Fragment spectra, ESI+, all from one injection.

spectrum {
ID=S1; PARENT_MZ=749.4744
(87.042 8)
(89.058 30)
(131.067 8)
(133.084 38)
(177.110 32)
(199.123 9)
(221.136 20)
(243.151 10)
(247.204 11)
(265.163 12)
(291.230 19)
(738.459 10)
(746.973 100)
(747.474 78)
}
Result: By mass alone: 89.058 C4H9O2+, 87.042 C4H7O2+. Observed at 6.3 min.

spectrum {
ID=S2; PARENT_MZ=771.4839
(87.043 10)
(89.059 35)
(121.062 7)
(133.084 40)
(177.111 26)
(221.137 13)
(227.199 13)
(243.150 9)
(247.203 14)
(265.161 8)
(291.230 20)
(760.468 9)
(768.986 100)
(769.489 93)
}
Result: Best ion formula, uncertain: C39H72NaO13+. A better scan would help confirm this. Observed at 6.3 min.

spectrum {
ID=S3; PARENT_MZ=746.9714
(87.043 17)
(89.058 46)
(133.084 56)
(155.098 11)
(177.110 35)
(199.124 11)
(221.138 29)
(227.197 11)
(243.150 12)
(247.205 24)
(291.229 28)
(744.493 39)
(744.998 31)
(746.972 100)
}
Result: By mass alone: 89.058 C4H9O2+, 87.043 C4H7O2+. Observed at 6.3 min.

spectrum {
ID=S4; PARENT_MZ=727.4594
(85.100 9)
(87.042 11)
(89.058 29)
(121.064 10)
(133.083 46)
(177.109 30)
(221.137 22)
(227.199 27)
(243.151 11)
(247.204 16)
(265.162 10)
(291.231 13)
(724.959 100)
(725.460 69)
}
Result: Best ion formula, uncertain: C37H68NaO12+. This ion alone may not settle the call. Observed at 6.3 min.

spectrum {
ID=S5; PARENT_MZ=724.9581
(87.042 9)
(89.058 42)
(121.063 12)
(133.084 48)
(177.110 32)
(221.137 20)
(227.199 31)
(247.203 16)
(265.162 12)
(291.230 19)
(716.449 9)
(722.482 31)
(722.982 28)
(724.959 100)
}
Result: By mass alone: 89.058 C4H9O2+, 87.042 C4H7O2+. Observed at 6.3 min.

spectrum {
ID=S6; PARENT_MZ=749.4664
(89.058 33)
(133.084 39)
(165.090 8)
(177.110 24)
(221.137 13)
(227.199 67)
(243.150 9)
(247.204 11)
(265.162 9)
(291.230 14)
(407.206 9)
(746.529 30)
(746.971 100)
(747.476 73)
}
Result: By mass alone: 89.058 C4H9O2+. Observed at 6.3 min.

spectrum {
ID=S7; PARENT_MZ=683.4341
(89.058 44) C4H9O2+
(133.084 55) C6H13O3+
(155.097 11)
(177.110 43) C8H17O4+
(199.123 15)
(221.137 28) C10H21O5+
(227.199 74) C14H27O2+
(243.150 17)
(247.204 16) C17H27O+
(265.163 15) C12H25O6+
(291.231 25)
(672.423 13)
(680.933 100)
(681.434 80)
}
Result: Best ion formula, uncertain: C35H64NaO11+. Observed at 6.3 min.
Chance of each structure for C35H64O11 [M+Na]+: 38% CCCCCCCCCc1ccc(OCCOCCOCCOCCOCCOCCOCCOCCOCCOCCO)cc1; 62% none of these

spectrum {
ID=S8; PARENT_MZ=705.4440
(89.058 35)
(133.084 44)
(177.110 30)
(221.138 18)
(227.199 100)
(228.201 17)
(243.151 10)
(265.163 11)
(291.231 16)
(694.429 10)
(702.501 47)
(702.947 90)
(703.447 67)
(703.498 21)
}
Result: By mass alone: 89.058 C4H9O2+. Observed at 6.3 min.

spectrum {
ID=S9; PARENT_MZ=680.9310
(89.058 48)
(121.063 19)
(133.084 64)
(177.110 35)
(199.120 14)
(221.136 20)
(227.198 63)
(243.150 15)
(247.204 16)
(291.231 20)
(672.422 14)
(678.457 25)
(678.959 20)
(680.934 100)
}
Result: By mass alone: 89.058 C4H9O2+. Observed at 6.3 min.

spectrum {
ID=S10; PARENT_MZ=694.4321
(85.099 19) C6H13+
(89.058 97) C4H9O2+
(133.083 100) C6H13O3+
(166.090 18)
(177.111 62) C8H17O4+
(221.135 20) C10H21O5+
(247.203 35) C17H27O+
(254.140 23)
(291.230 46) C19H31O2+
(451.229 20)
(691.397 19)
(691.956 32)
(692.455 24)
(694.433 29) C34H64NO13+ (precursor)
}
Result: Best ion formula, uncertain: C34H64NO13+. This ion alone may not settle the call. Observed at 6.3 min.

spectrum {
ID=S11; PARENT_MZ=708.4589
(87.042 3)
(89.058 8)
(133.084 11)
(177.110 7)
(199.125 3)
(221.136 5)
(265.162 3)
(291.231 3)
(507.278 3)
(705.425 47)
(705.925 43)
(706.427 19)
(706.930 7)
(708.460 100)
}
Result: By mass alone: 89.058 C4H9O2+, 87.042 C4H7O2+. Observed at 6.3 min.

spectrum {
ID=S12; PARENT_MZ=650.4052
(85.099 27) C6H13+
(87.043 22) C4H7O2+
(89.058 95) C4H9O2+
(121.063 20) C8H9O+
(133.084 100) C6H13O3+
(166.090 22)
(177.112 46)
(188.100 24)
(247.203 28) C17H27O+
(291.230 49) C19H31O2+
(311.200 24)
(647.930 26)
(648.430 22)
(650.403 22) C30H61NNaO12+ (precursor)
}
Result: Best ion formula, uncertain: C30H61NNaO12+. This ion alone may not settle the call. Observed at 6.3 min.

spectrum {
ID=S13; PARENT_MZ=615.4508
(89.058 9)
(121.064 3)
(133.084 12)
(177.110 8)
(199.125 3)
(221.137 3)
(227.199 100) C14H27O2+
(228.202 15)
(291.231 3)
(597.421 12)
(598.424 4)
(606.377 2)
(606.880 3)
(615.451 12) C36H64NaO6+ (precursor)
}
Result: Best ion formula, uncertain: C36H64NaO6+. A better scan would help confirm this. Observed at 6.3 min.

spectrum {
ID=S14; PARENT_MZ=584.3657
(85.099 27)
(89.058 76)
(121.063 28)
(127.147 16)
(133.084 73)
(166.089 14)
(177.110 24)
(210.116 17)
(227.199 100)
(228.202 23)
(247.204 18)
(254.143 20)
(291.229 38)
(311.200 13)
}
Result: By mass alone: 127.147 C9H19+, 89.058 C4H9O2+, 85.099 C6H13+. Observed at 6.3 min.

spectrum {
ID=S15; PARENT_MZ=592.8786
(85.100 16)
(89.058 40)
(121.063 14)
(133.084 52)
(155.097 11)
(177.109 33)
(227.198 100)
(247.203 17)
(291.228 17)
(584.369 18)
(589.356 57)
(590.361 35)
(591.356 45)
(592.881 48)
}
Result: By mass alone: 89.058 C4H9O2+, 85.100 C6H13+. Observed at 6.3 min.

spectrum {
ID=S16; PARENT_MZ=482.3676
(85.100 2)
(87.042 2)
(89.059 5) C4H9O2+
(121.063 1)
(133.084 6) C6H13O3+
(177.111 3)
(227.199 100) C14H27O2+
(228.202 15)
(341.306 3)
(342.314 2)
(463.343 1)
(465.340 13) C24H49O8+
(466.343 4)
(482.368 8) C24H52NO8+ (precursor)
}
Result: [M+NH4]+ of C24H48O8; probably CCCCCCCCCCCC(=O)OCCOCCOCCOCCOCCOCCO or a near isomer. Likely class: Fatty Acyls. Observed at 6.3 min.
Chance of each structure for C24H48O8 [M+NH4]+: 77% CCCCCCCCCCCC(=O)OCCOCCOCCOCCOCCOCCO; 23% none of these

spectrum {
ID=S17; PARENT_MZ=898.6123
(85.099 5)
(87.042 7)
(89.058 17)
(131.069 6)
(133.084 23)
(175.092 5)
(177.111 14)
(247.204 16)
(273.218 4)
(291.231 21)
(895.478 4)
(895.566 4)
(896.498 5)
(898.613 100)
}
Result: By mass alone: 89.058 C4H9O2+, 87.042 C4H7O2+. Observed at 6.4 min.

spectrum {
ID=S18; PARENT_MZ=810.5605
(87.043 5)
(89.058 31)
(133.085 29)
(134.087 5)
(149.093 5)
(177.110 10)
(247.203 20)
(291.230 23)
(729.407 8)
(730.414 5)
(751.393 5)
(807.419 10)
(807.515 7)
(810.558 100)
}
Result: By mass alone: 89.058 C4H9O2+, 87.043 C4H7O2+. Observed at 6.4 min.

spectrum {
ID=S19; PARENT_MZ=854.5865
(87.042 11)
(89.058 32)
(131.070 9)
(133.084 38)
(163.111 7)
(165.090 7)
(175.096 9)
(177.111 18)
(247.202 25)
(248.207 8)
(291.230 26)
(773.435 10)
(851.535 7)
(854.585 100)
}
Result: By mass alone: 163.111 C11H15O+, 89.058 C4H9O2+, 87.042 C4H7O2+. Observed at 6.4 min.

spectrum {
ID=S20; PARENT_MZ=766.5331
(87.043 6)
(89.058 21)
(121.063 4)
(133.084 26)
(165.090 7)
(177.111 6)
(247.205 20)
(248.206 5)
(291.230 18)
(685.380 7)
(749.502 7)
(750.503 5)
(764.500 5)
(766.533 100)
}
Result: Neutral losses: NH3 to 749.502. By mass alone: 89.058 C4H9O2+, 87.043 C4H7O2+. Observed at 6.4 min.

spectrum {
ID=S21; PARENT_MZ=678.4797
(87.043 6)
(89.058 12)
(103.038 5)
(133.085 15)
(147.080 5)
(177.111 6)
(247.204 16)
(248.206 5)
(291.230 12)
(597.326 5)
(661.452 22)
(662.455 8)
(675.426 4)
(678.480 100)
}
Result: Neutral losses: NH3 to 661.452. By mass alone: 103.038 C4H7O3+, 89.058 C4H9O2+, 87.043 C4H7O2+. Candidate ion formulas, none certain: C34H68N3O10+ 0.12. Observed at 6.4 min.

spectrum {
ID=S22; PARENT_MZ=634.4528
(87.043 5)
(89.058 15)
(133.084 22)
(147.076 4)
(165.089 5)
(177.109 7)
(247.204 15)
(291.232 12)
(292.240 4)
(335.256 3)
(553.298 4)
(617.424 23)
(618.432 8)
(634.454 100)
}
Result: Neutral losses: NH3 to 617.424. By mass alone: 89.058 C4H9O2+, 87.043 C4H7O2+. Observed at 6.4 min.

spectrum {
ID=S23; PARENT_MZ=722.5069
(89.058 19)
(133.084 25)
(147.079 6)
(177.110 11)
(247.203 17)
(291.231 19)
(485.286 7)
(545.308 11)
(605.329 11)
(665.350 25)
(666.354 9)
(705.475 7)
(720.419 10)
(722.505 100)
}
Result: Neutral losses: NH3 to 705.475. By mass alone: 89.058 C4H9O2+. Observed at 6.4 min.

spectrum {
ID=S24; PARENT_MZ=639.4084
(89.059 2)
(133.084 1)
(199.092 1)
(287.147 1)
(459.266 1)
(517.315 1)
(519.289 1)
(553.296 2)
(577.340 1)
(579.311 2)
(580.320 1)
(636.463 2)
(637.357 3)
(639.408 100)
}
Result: By mass alone: 89.059 C4H9O2+. Observed at 6.4 min.

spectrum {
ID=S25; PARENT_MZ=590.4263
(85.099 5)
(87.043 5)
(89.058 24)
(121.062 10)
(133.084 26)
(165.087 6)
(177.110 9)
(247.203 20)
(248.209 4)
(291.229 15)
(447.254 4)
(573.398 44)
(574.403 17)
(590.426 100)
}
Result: Neutral losses: NH3 to 573.398. By mass alone: 89.058 C4H9O2+, 87.043 C4H7O2+, 85.099 C6H13+. Observed at 6.5 min.

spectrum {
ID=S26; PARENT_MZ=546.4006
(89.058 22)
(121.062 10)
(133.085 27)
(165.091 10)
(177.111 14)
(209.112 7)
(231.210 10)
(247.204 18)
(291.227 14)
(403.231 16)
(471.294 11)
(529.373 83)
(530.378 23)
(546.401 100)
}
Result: Neutral losses: NH3 to 529.373. By mass alone: 89.058 C4H9O2+. Observed at 6.5 min.

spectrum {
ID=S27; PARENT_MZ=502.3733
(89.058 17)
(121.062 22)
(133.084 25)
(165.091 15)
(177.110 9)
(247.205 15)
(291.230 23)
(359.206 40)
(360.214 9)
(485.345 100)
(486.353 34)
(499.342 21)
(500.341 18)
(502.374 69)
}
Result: Neutral losses: NH3 to 485.345. By mass alone: 89.058 C4H9O2+. Observed at 6.5 min.

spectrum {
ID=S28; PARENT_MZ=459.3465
(89.058 2)
(121.062 3)
(133.083 4)
(137.093 3)
(165.089 100) C10H13O2+
(166.092 9)
(177.111 2)
(289.252 2)
(291.227 2)
(315.177 14)
(441.323 18)
(442.331 4)
(457.367 9)
(459.351 4)
}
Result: C29H47O4+; most likely C29H46O4 as [M+H]+. No structure assigned. Observed at 6.5 min.

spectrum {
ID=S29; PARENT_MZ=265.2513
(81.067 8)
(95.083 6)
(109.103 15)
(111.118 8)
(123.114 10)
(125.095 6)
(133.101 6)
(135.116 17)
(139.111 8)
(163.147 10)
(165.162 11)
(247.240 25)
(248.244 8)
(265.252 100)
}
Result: Neutral losses: H2O to 247.240. By mass alone: 165.162 C12H21+, 163.147 C12H19+, 139.111 C9H15O+, 135.116 C10H15+. Observed at 6.5 min.

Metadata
Source: Homo sapiens
MS platform: maXis
Study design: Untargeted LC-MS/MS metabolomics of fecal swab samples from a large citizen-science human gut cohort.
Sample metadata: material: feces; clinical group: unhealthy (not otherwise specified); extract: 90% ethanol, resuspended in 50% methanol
Dataset: AmericanGut3K dataset
MassIVE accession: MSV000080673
